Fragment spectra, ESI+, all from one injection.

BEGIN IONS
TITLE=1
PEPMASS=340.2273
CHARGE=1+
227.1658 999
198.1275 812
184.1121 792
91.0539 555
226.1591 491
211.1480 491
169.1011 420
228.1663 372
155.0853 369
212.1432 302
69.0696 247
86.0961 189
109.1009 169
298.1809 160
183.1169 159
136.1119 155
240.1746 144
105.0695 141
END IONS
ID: Tentative composition C22H30NO2+. A better scan would help confirm this. Estimated probability 0.89. Retention 7.6 min.
Peak formulas, by exact mass: 298.1809 = C19H24NO2+ (C3H6 lost) | 240.1746 = C17H22N+ (C5H8O2 lost) | 226.1591 = C16H20N+ (C6H10O2 lost) | 212.1432 = C15H18N+ (C7H12O2 lost) | 211.1480 = C16H19+ (C6H11NO2 lost) | 198.1275 = C14H16N+ (C8H14O2 lost) | 184.1121 = C13H14N+ (C9H16O2 lost) | 183.1169 = C14H15+ (C8H15NO2 lost) | 169.1011 = C13H13+ (C9H17NO2 lost) | 155.0853 = C12H11+ (C10H19NO2 lost) | 136.1119 = C9H14N+ | 109.1009 = C8H13+ | 105.0695 = C8H9+ | 91.0539 = C7H7+ | 86.0961 = C5H12N+ | 69.0696 = C5H9+

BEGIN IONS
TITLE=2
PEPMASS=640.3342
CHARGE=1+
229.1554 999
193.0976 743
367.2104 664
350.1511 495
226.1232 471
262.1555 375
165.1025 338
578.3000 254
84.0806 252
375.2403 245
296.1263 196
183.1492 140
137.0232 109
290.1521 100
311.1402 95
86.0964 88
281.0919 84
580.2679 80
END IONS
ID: Tentative composition C33H46N5O8+. Estimated probability 0.51. Retention 7.6 min.
Peak formulas, by exact mass: 580.2679 = C31H38N3O8+ (C2H8N2 lost) | 375.2403 = C20H31N4O3+ | 350.1511 = C20H20N3O3+ | 311.1402 = C18H19N2O3+ | 281.0919 = C16H13N2O3+ | 262.1555 = C14H20N3O2+ | 229.1554 = C11H21N2O3+ | 226.1232 = C15H16NO+ | 193.0976 = C10H13N2O2+ | 183.1492 = C10H19N2O+ | 165.1025 = C9H13N2O+ | 137.0232 = C7H5O3+ | 86.0964 = C5H12N+ | 84.0806 = C5H10N+

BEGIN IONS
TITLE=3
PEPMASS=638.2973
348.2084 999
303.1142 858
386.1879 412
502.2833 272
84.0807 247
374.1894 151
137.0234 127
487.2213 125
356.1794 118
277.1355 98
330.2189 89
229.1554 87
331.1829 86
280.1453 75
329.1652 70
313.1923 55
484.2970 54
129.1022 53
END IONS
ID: By mass alone: 129.1022 C6H13N2O+, 84.0807 C5H10N+. Retention 7.6 min.

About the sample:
Species: Burkholderia
Mass spectrometer: Orbitrap ID-X
Method: Orbitrap ID-X LC-MS/MS
Extract: butanol
Medium: 2S4G
Data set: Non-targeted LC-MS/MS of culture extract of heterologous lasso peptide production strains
